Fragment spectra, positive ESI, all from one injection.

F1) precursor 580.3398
peaks = [(81.0694,12,"C6H9+"),(109.1028,16),(116.0175,21),(121.1011,15,"C9H13+"),(123.1172,13,"C9H15+"),(130.0482,12),(137.1334,17),(144.0102,20,"C5H6NO2S+"),(145.0603,12,"C5H9N2O3+"),(147.1118,21,"C6H15N2O2+"),(149.1310,24),(162.0232,81),(164.0157,12,"C8H6NOS+"),(170.0282,19),(179.0483,100),(215.0474,23),(233.0586,23),(245.0578,12),(256.2674,17),(293.0590,13),(308.0905,37),(577.3426,16)]
ID: Likely formula C30H49N3O6S ([M+H]+, ion C30H50N3O6S+). Likely class: Carboxylic acids and derivatives. Estimated probability 0.74. It comes off at 3.6 min.
Structure candidates for C30H49N3O6S [M+H]+, most likely first: CC(C)=CCCC(C)=CCCC(C)=CCCC(C)=CCNC(CCC(=O)NC(CS)C(=O)NCC(=O)O)C(=O)O (0.39); CC(C)=CCCC(C)=CCCC(C)=CCCC(C)=CCSCC(NC(=O)CCC(N)C(=O)O)C(=O)NCC(=O)O (0.26); other (0.35)

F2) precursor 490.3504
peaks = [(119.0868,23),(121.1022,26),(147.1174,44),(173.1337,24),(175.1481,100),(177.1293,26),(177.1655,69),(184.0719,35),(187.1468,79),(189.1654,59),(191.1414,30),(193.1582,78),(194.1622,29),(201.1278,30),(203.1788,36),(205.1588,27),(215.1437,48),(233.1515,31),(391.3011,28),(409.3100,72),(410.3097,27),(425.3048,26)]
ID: Small ions: 147.1174 C11H15+. No formula scored well. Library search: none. It comes off at 3.6 min.

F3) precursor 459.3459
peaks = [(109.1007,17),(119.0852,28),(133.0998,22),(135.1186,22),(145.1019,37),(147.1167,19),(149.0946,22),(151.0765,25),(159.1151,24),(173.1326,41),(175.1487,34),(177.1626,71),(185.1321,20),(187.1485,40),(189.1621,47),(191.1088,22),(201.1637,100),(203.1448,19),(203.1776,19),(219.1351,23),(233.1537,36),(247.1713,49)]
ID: Likely formula C29H46O4 ([M+H]+, ion C29H47O4+). It comes off at 3.9 min.

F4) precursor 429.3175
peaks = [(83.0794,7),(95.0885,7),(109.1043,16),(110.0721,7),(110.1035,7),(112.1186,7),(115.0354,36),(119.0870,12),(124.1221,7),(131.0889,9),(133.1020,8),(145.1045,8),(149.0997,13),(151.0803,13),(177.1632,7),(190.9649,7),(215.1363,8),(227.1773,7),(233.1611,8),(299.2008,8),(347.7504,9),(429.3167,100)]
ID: Small ions: 133.1020 C10H13+. No formula scored well. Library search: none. It comes off at 4.3 min.

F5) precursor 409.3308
peaks = [(81.0679,11),(87.0463,6),(95.0510,6),(97.1050,7),(110.0732,6),(111.0426,26),(116.0620,7),(123.0437,100,"C7H7O2+"),(124.0494,18),(137.0600,16,"C8H9O2+"),(149.0587,33,"C9H9O2+"),(163.0750,31,"C10H11O2+"),(164.0792,8),(177.0965,11),(181.0258,6),(242.1370,6),(337.1965,8),(349.1890,7),(357.2257,8),(373.3077,6,"C25H41O2+ (2 H2O lost)"),(391.3180,51,"C25H43O3+ (H2O lost)"),(409.3365,7)]
ID: Best ion formula, uncertain: C25H45O4+. Estimated probability 0.80. It comes off at 4.3 min.

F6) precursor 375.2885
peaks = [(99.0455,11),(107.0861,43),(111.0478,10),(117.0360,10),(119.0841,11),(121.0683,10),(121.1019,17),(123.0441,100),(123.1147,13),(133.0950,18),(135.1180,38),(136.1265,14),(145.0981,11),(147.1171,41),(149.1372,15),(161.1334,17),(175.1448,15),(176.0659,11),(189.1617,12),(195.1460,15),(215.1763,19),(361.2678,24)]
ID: Ion formula C24H39O3+; adduct and structure open. It comes off at 4.4 min.

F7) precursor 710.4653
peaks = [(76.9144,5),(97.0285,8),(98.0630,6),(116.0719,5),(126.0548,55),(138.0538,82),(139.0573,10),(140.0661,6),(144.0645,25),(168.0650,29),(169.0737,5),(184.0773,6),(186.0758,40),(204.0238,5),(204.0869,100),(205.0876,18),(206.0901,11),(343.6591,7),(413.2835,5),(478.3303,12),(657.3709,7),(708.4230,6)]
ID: Small ions: 144.0645 C6H10NO3+, 97.0285 C5H5O2+. No formula scored well. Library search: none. It comes off at 4.7 min.

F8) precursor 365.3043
peaks = [(109.0696,8),(123.0434,100,"C7H7O2+"),(124.0475,6),(126.0532,7),(136.1012,11),(137.0568,7),(147.1111,7),(175.1426,10),(181.0769,7),(205.0749,9),(279.2000,7),(282.2195,7),(307.2604,7),(329.2069,7),(333.2589,4),(363.2146,5),(363.3361,17)]
ID: Likely formula C23H40O3 ([M+H]+, ion C23H41O3+). A better scan would help confirm this. Estimated probability 0.91. It comes off at 4.8 min.

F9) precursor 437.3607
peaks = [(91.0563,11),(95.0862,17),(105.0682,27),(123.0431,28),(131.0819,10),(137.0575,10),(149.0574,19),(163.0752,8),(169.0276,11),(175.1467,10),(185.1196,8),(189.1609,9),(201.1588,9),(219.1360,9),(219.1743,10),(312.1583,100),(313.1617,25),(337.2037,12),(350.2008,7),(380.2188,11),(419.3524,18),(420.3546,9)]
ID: Small ions: 95.0862 C7H11+. No formula scored well. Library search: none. It comes off at 4.9 min.

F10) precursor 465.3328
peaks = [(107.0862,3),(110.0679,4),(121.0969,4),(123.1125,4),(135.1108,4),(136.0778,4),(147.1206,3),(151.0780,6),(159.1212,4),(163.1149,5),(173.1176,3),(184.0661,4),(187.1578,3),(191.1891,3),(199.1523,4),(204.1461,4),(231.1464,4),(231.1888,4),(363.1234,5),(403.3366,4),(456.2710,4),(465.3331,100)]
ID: Ion formula C29H46NaO3+; adduct and structure open. This ion alone may not settle the call. It comes off at 5.2 min.

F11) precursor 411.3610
peaks = [(95.0841,56),(105.0708,50),(107.0848,58,"C8H11+"),(109.1022,88),(119.0875,37),(121.1011,70,"C9H13+"),(123.1171,45,"C9H15+"),(133.1021,60),(135.1170,65,"C10H15+"),(145.0992,46),(147.1174,72,"C11H15+"),(149.1322,38,"C11H17+"),(159.1187,42),(161.1346,57),(175.1487,100,"C13H19+"),(177.1627,61,"C13H21+"),(189.1648,60),(191.1792,80,"C14H23+"),(201.1614,68),(203.1792,69,"C15H23+"),(243.2081,39),(411.3620,42,"C29H47O+ (precursor)")]
ID: Likely formula C29H46O ([M+H]+, ion C29H47O+). Estimated probability 0.81. It comes off at 5.7 min.
Structure candidates for C29H46O [M+H]+, most likely first: CC1(C)CCC2CCC3(C)C(=CCC4C5(C)CCC(=O)C(C)(C)C5CCC43C)C2C1 (0.29); CC1CCC2(C)CCC3(C)C(=CCC4C5(C)CCC(=O)C(C)C5CCC43C)C2C1C (0.03); other (0.68)

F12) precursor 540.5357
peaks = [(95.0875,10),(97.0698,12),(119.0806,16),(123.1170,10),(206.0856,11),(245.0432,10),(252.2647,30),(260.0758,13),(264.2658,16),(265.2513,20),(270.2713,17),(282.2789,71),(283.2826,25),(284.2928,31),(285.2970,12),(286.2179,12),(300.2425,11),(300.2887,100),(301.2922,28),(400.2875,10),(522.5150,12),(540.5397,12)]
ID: Best ion formula, uncertain: C34H70NO3+. It comes off at 6.7 min.

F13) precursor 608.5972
peaks = [(87.9050,8),(124.0887,8),(183.1651,9),(187.8382,7),(191.1771,9),(224.2416,14),(236.2361,100,"C16H30N+"),(237.2433,18),(238.2439,9),(249.2100,8),(250.2463,8),(254.2493,24),(264.2702,22),(284.9897,8),(296.2874,7),(311.3014,8),(312.3251,8,"C20H42NO+"),(325.2590,8),(354.3399,8),(354.3719,13,"C23H48NO+"),(495.2525,11),(588.6001,7)]
ID: Probably Cer 39:1;O2, C39H77NO3, as [M+H]+. Estimated probability 0.74. It comes off at 7.3 min.

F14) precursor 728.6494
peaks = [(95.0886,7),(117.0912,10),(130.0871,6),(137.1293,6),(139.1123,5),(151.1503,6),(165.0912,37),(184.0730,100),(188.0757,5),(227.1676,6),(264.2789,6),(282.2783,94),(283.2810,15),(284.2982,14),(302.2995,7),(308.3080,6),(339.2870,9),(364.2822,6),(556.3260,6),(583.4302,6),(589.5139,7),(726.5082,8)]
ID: Small ions: 139.1123 C9H15O+, 117.0912 C6H13O2+. No formula scored well. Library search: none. It comes off at 7.3 min.

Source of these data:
Source: Mus musculus
Mass spectrometer: impact
This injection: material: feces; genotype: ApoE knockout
Data set: ApoE-Knockout Mice Hypoxia Antibiotics
